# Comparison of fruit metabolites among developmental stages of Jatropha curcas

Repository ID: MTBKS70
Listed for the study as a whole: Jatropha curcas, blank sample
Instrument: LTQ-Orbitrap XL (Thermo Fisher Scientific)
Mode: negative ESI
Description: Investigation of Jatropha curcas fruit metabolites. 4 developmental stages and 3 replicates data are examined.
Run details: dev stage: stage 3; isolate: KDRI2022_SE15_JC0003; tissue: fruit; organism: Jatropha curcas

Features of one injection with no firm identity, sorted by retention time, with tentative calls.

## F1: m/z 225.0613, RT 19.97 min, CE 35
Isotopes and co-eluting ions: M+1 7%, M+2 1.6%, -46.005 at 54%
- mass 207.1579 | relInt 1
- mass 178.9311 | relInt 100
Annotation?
Tentative composition C7H13O8-. A better scan would help confirm this. Much of the strong signal is not assigned to this ion.

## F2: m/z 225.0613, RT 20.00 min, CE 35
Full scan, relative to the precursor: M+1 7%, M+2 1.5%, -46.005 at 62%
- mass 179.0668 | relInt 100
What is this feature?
Tentative composition C7H13O8-. A better scan would help confirm this. Much of the strong signal is not assigned to this ion.

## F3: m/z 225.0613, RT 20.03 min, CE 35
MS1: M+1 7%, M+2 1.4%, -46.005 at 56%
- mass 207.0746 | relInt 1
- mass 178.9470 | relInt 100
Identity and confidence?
Tentative composition C7H13O8-. A better scan would help confirm this. Much of the strong signal is not assigned to this ion.
